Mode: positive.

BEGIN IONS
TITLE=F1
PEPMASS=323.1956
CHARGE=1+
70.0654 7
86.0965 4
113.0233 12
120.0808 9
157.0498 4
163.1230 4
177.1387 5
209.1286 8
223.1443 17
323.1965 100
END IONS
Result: Tentative composition C17H27N2O4+. (p = 0.79). Eluted at 3.3 min.
Peak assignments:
- 70.0654 = C4H8N+
- 86.0965 = C5H12N+
- 113.0233 = C5H5O3+
- 120.0808 = C8H10N+
- 157.0498 = C7H9O4+ (C10H18N2 lost)
- 163.1230 = C10H15N2+ (C7H12O4 lost)
- 177.1387 = C11H17N2+ (C6H10O4 lost)
- 209.1286 = C11H17N2O2+ (C6H10O2 lost)
- 223.1443 = C12H19N2O2+ (C5H8O2 lost)
- 323.1965 = C17H27N2O4+ precursor

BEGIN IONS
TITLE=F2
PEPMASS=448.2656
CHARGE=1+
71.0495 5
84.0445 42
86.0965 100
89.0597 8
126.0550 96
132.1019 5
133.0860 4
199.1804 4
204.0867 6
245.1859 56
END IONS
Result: Precursor loses C8H13NO5 to 245.1859. Low-mass fragments fit 132.1019 C6H14NO2+, 126.0550 C6H8NO2+, 89.0597 C4H9O2+, 86.0965 C5H12N+, 84.0445 C4H6NO+, 71.0495 C4H7O+. Tentative formulas, best first: C20H38N3O8+ 0.19. Eluted at 3.3 min.

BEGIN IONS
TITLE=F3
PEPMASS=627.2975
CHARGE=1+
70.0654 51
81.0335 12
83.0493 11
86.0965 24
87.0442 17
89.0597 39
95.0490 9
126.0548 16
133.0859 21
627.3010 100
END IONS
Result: Low-mass fragments fit 126.0548 C6H8NO2+, 95.0490 C6H7O+, 89.0597 C4H9O2+, 87.0442 C4H7O2+, 86.0965 C5H12N+, 83.0493 C5H7O+, 81.0335 C5H5O+, 70.0654 C4H8N+. Eluted at 3.3 min.

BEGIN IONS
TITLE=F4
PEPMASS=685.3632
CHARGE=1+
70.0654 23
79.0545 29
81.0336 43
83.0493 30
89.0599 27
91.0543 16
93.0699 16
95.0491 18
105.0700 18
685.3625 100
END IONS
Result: Low-mass fragments fit 105.0700 C8H9+, 95.0491 C6H7O+, 93.0699 C7H9+, 91.0543 C7H7+, 89.0599 C4H9O2+, 83.0493 C5H7O+, 81.0336 C5H5O+, 79.0545 C6H7+, 70.0654 C4H8N+. Eluted at 3.4 min.

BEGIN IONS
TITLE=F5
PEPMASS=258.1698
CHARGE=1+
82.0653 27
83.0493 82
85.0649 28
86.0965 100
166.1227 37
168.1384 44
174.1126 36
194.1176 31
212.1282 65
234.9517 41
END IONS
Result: Likely formula C13H23NO4 ([M+H]+, ion C13H24NO4+). Likely class: Carboxylic acids and derivatives. (p = 0.84). Eluted at 3.5 min.
Peak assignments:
- 82.0653 = C5H8N+ (C8H16O4 lost)
- 83.0493 = C5H7O+ (C8H17NO3 lost)
- 85.0649 = C5H9O+ (C8H15NO3 lost)
- 86.0965 = C5H12N+ (C8H12O4 lost)
- 166.1227 = C10H16NO+ (C3H8O3 lost)
- 168.1384 = C10H18NO+ (C3H6O3 lost)
- 174.1126 = C8H16NO3+ (C5H8O lost)
- 194.1176 = C11H16NO2+ (C2H8O2 lost)
- 212.1282 = C11H18NO3+ (C2H6O lost)

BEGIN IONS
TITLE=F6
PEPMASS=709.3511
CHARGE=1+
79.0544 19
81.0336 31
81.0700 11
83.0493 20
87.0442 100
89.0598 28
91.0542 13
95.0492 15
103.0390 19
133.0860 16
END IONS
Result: Low-mass fragments fit 103.0390 C4H7O3+, 95.0492 C6H7O+, 91.0542 C7H7+, 89.0598 C4H9O2+, 87.0442 C4H7O2+, 83.0493 C5H7O+, 81.0700 C6H9+, 81.0336 C5H5O+, 79.0544 C6H7+. Eluted at 3.5 min.

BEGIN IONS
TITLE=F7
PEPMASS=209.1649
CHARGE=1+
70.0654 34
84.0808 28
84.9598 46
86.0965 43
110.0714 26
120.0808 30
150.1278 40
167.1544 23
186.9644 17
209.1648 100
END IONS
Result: Tentative composition C12H21N2O+. (p = 0.68). Eluted at 3.6 min.
Peak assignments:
- 70.0654 = C4H8N+ (C8H13NO lost)
- 84.0808 = C5H10N+ (C7H11NO lost)
- 86.0965 = C5H12N+ (C7H9NO lost)
- 120.0808 = C8H10N+ (C4H11NO lost)
- 150.1278 = C10H16N+ (C2H5NO lost)
- 167.1544 = C10H19N2+ (C2H2O lost)
- 209.1648 = C12H21N2O+ precursor

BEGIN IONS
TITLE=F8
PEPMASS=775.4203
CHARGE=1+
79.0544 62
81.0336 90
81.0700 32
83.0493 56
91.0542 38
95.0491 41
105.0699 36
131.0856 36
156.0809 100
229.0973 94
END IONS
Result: Low-mass fragments fit 156.0809 C11H10N+, 131.0856 C10H11+, 105.0699 C8H9+, 95.0491 C6H7O+, 91.0542 C7H7+, 83.0493 C5H7O+, 81.0700 C6H9+, 81.0336 C5H5O+, 79.0544 C6H7+. Eluted at 3.6 min.

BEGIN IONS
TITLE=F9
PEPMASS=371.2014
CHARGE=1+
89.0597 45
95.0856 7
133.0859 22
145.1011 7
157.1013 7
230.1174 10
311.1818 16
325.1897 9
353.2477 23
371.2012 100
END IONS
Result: Precursor loses C2H4O2 to 311.1818. Low-mass fragments fit 157.1013 C12H13+, 145.1011 C11H13+, 95.0856 C7H11+, 89.0597 C4H9O2+. Eluted at 3.9 min.

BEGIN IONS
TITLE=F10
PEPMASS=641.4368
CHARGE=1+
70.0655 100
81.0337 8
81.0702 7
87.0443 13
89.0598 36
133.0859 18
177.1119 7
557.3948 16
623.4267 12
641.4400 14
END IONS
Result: Precursor loses H2O to 623.4267. Tentative formulas, best first: C34H61N2O9+ 0.74. Top candidate: [M+H]+ of C34H60N2O9. Assuming C34H61N2O9+: fragment formulas: 623.4267 C34H59N2O8+, 557.3948 C33H53N2O5+, 87.0443 C4H7O2+, 81.0702 C6H9+, 81.0337 C5H5O+, 70.0655 C4H8N+. Eluted at 4.2 min.

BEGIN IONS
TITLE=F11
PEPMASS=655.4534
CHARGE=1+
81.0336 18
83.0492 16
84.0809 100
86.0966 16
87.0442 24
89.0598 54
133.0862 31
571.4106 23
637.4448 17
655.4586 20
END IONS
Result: Precursor loses H2O to 637.4448. Tentative formulas, best first: C35H63N2O9+ 0.57. Top candidate: [M+H]+ of C35H62N2O9. Assuming C35H63N2O9+: fragment formulas: 637.4448 C35H61N2O8+, 571.4106 C34H55N2O5+, 87.0442 C4H7O2+, 86.0966 C5H12N+, 84.0809 C5H10N+, 83.0492 C5H7O+, 81.0336 C5H5O+. Eluted at 4.3 min.

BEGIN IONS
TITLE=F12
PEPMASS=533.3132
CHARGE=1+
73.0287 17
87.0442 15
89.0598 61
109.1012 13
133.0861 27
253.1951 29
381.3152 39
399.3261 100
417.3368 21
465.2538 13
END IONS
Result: Tentative composition C27H49O8S+. Likely class: Steroids and steroid derivatives. (p = 0.78). Eluted at 4.4 min.
Peak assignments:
- 73.0287 = C3H5O2+
- 87.0442 = C4H7O2+
- 109.1012 = C8H13+
- 253.1951 = C19H25+
- 465.2538 = C22H41O8S+ (C5H8 lost)

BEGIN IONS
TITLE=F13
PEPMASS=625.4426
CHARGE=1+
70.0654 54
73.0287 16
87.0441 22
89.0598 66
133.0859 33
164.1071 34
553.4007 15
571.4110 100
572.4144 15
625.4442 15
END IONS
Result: Precursor loses 3 H2O to 571.4110. Tentative formulas, best first: C34H61N2O8+ 0.72. Top candidate: [M+H]+ of C34H60N2O8. Assuming C34H61N2O8+: main product ions: 571.4110 C34H55N2O5+, 553.4007 C34H53N2O4+, 164.1071 C10H14NO+, 87.0441 C4H7O2+, 73.0287 C3H5O2+, 70.0654 C4H8N+. Eluted at 4.4 min.

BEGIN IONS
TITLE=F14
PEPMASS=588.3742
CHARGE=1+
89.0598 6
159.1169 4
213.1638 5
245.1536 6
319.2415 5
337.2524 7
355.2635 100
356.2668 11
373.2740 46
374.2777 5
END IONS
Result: Likely formula C30H50O10 ([M+NH4]+, ion C30H54NO10+). Much of the strong signal is not assigned to this ion. Eluted at 4.4 min.

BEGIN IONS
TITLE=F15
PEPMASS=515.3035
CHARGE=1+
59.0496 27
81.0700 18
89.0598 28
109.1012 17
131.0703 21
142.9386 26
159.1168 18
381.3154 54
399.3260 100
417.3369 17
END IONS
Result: Composition C27H47O7S+; not identified further. Likely class: Steroids and steroid derivatives. (p = 1.00). Eluted at 4.4 min.
Peak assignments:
- 59.0496 = C3H7O+
- 81.0700 = C6H9+
- 109.1012 = C8H13+
- 131.0703 = C6H11O3+
- 159.1168 = C12H15+
- 417.3369 = C27H45O3+ (H2O4S lost)

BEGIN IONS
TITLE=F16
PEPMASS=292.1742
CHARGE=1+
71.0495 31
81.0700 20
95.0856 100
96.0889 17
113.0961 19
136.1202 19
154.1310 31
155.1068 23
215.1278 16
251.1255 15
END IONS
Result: Tentative composition C13H26NO6+. Another ion of the same compound would help confirm this. (p = 0.62). Eluted at 4.4 min.
Peak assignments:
- 71.0495 = C4H7O+
- 81.0700 = C6H9+
- 95.0856 = C7H11+ (C6H15NO6 lost)
- 113.0961 = C7H13O+ (C6H13NO5 lost)
- 155.1068 = C9H15O2+ (C4H11NO4 lost)
- 215.1278 = C11H19O4+ (C2H7NO2 lost)

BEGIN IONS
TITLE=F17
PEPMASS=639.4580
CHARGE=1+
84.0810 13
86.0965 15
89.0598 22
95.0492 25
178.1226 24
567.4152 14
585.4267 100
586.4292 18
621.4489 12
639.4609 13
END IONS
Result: Tentative composition C35H63N2O8+. (p = 0.57). Eluted at 4.4 min.
Peak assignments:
- 84.0810 = C5H10N+
- 86.0965 = C5H12N+
- 95.0492 = C6H7O+
- 178.1226 = C11H16NO+
- 567.4152 = C35H55N2O4+ (H8O4 lost)
- 585.4267 = C35H57N2O5+ (3 H2O lost)
- 621.4489 = C35H61N2O7+ (H2O lost)
- 639.4609 = C35H63N2O8+ precursor

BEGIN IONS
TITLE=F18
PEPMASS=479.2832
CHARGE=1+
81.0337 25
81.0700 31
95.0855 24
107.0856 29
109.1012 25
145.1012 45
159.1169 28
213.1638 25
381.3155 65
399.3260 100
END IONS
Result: Likely formula C27H46O7S ([M+H-2H2O]+, ion C27H43O5S+). Likely class: Steroids and steroid derivatives. (p = 0.80). Eluted at 4.5 min.
Peak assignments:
- 81.0337 = C5H5O+
- 81.0700 = C6H9+
- 95.0855 = C7H11+
- 107.0856 = C8H11+
- 109.1012 = C8H13+
- 145.1012 = C11H13+
- 159.1169 = C12H15+
- 213.1638 = C16H21+
- 381.3155 = C27H41O+ (H2O4S lost)
- 399.3260 = C27H43O2+ (SO3 lost)

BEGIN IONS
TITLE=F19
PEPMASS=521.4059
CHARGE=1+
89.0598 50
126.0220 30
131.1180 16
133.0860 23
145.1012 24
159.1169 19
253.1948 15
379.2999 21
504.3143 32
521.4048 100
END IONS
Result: Low-mass fragments fit 159.1169 C12H15+, 145.1012 C11H13+, 131.1180 C6H15N2O+, 89.0598 C4H9O2+. Eluted at 4.5 min.

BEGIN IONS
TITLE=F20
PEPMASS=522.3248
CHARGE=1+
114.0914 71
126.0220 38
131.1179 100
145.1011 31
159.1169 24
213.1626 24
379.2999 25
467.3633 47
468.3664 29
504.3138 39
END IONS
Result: Tentative composition C29H48NO5S+. This scan alone may not settle the call. (p = 0.76). Eluted at 4.5 min.
Peak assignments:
- 114.0914 = C6H12NO+
- 126.0220 = C2H8NO3S+
- 145.1011 = C11H13+
- 159.1169 = C12H15+
- 379.2999 = C27H39O+ (C2H9NO4S lost)
- 504.3138 = C29H46NO4S+ (H2O lost)

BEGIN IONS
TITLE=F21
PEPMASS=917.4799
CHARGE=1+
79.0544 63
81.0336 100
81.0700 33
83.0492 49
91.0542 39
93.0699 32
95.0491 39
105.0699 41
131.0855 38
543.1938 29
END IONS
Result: Low-mass fragments fit 131.0855 C10H11+, 105.0699 C8H9+, 95.0491 C6H7O+, 93.0699 C7H9+, 91.0542 C7H7+, 83.0492 C5H7O+, 81.0700 C6H9+, 81.0336 C5H5O+, 79.0544 C6H7+. Eluted at 4.6 min.

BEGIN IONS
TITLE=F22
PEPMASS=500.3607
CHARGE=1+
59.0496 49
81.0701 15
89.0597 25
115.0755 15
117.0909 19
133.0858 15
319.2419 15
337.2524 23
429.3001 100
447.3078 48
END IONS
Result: Low-mass fragments fit 117.0909 C6H13O2+, 115.0755 C6H11O2+, 89.0597 C4H9O2+, 81.0701 C6H9+, 59.0496 C3H7O+. Eluted at 4.6 min.

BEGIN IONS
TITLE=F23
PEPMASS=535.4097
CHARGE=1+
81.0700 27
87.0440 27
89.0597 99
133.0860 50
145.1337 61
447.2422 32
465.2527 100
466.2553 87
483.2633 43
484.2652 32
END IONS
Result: Tentative composition C31H55N2O5+. (p = 0.81). Eluted at 4.7 min.
Peak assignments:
- 81.0700 = C6H9+
- 87.0440 = C4H7O2+
- 145.1337 = C7H17N2O+

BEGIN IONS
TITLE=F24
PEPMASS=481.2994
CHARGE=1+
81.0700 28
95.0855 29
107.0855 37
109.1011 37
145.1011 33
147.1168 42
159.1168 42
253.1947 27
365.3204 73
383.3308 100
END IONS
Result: Likely formula C27H48O7S ([M+H-2H2O]+, ion C27H45O5S+). Likely class: Steroids and steroid derivatives. (p = 0.81). Eluted at 4.7 min.
Peak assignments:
- 81.0700 = C6H9+
- 95.0855 = C7H11+
- 107.0855 = C8H11+
- 109.1011 = C8H13+
- 145.1011 = C11H13+
- 147.1168 = C11H15+
- 159.1168 = C12H15+
- 253.1947 = C19H25+
- 383.3308 = C27H43O+ (H2O4S lost)

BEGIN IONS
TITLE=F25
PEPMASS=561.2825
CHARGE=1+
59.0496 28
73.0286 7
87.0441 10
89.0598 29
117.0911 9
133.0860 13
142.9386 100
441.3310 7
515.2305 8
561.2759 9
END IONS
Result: Low-mass fragments fit 117.0911 C6H13O2+, 89.0598 C4H9O2+, 87.0441 C4H7O2+, 73.0286 C3H5O2+, 59.0496 C3H7O+. Eluted at 4.8 min.

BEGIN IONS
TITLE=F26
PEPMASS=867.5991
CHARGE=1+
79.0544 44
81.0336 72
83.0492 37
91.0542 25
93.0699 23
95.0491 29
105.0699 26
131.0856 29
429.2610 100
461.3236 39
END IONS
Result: Low-mass fragments fit 131.0856 C10H11+, 105.0699 C8H9+, 95.0491 C6H7O+, 93.0699 C7H9+, 91.0542 C7H7+, 83.0492 C5H7O+, 81.0336 C5H5O+, 79.0544 C6H7+. Eluted at 4.8 min.

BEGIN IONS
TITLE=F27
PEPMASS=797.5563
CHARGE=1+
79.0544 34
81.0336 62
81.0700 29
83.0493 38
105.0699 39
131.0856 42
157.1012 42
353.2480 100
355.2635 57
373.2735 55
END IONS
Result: Low-mass fragments fit 157.1012 C12H13+, 131.0856 C10H11+, 105.0699 C8H9+, 83.0493 C5H7O+, 81.0700 C6H9+, 81.0336 C5H5O+, 79.0544 C6H7+. Eluted at 4.8 min.

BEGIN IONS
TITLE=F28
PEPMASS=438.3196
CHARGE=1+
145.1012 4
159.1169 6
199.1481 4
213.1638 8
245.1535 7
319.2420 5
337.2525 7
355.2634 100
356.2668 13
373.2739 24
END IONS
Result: Tentative composition C25H44NO5+. (p = 0.59). Eluted at 4.9 min.
Peak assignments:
- 145.1012 = C11H13+
- 159.1169 = C12H15+
- 199.1481 = C15H19+
- 213.1638 = C16H21+
- 319.2420 = C24H31+ (CH13NO5 lost)
- 337.2525 = C24H33O+ (CH11NO4 lost)
- 355.2634 = C24H35O2+ (CH9NO3 lost)
- 373.2739 = C24H37O3+ (CH7NO2 lost)

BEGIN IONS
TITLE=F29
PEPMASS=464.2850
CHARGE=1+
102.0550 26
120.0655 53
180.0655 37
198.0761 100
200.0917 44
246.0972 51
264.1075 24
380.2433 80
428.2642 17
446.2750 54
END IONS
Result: Tentative composition C22H42NO9+. (p = 0.83). Eluted at 5.0 min.
Peak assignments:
- 102.0550 = C4H8NO2+
- 120.0655 = C4H10NO3+
- 180.0655 = C9H10NO3+
- 198.0761 = C9H12NO4+
- 200.0917 = C9H14NO4+
- 246.0972 = C10H16NO6+
- 264.1075 = C10H18NO7+
- 380.2433 = C21H34NO5+ (CH8O4 lost)
- 428.2642 = C22H38NO7+ (2 H2O lost)
- 446.2750 = C22H40NO8+ (H2O lost)

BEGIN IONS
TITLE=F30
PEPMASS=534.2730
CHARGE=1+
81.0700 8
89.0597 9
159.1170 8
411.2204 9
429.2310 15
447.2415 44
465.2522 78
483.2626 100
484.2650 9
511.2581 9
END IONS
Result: Tentative composition C25H44NO9S+. (p = 0.57). Eluted at 5.0 min.
Peak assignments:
- 81.0700 = C6H9+
- 89.0597 = C4H9O2+
- 159.1170 = C12H15+
- 411.2204 = C22H35O5S+ (C3H9NO4 lost)
- 429.2310 = C22H37O6S+ (C3H7NO3 lost)
- 447.2415 = C22H39O7S+ (C3H5NO2 lost)
- 465.2522 = C22H41O8S+ (C3H3NO lost)

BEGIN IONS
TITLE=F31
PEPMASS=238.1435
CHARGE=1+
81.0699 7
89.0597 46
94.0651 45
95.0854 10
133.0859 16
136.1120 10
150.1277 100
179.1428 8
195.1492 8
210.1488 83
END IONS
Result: Likely formula C13H19NO3 ([M+H]+, ion C13H20NO3+). (p = 0.87). Eluted at 5.1 min.
Peak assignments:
- 81.0699 = C6H9+ (C7H11NO3 lost)
- 94.0651 = C6H8N+ (C7H12O3 lost)
- 95.0854 = C7H11+ (C6H9NO3 lost)
- 136.1120 = C9H14N+ (C4H6O3 lost)
- 150.1277 = C10H16N+ (C3H4O3 lost)
- 179.1428 = C12H19O+ (CHNO2 lost)
- 210.1488 = C12H20NO2+ (CO lost)

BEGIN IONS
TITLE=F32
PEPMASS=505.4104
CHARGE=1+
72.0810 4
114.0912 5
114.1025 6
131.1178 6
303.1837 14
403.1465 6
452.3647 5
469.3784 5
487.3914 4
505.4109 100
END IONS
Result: Tentative composition C29H53N4O3+. Likely class: Steroids and steroid derivatives. (p = 0.65). Eluted at 5.1 min.
Peak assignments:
- 72.0810 = C4H10N+
- 114.0912 = C6H12NO+
- 114.1025 = C5H12N3+
- 131.1178 = C6H15N2O+
- 303.1837 = C18H25NO3+•
- 452.3647 = C29H46N3O+ (2 H2O + NH3 lost)
- 505.4109 = C29H53N4O3+ precursor

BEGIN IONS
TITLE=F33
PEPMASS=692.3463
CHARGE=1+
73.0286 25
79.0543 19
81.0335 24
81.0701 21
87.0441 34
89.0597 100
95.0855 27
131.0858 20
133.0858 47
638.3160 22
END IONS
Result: Precursor loses 3 H2O to 638.3160. Low-mass fragments fit 131.0858 C10H11+, 95.0855 C7H11+, 89.0597 C4H9O2+, 87.0441 C4H7O2+, 81.0701 C6H9+, 81.0335 C5H5O+, 79.0543 C6H7+, 73.0286 C3H5O2+. Tentative formulas, best first: C30H55NNaO15+ 0.27. Eluted at 5.1 min.

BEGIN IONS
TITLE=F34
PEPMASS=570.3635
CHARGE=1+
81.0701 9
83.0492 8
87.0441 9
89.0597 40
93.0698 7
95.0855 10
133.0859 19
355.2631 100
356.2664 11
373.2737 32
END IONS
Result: Low-mass fragments fit 95.0855 C7H11+, 93.0698 C7H9+, 89.0597 C4H9O2+, 87.0441 C4H7O2+, 83.0492 C5H7O+, 81.0701 C6H9+. Eluted at 5.2 min.

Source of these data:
Organism or sample type: Homo sapiens
MS platform: Q Exactive
Study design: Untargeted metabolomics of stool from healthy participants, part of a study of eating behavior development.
Sample metadata: method: C18 RP-UHPLC, Q Exactive, positive mode; clinical group: healthy; extract: ethanol-water (9:1); material: stool
Study: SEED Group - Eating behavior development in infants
Keywords: Metabolomics
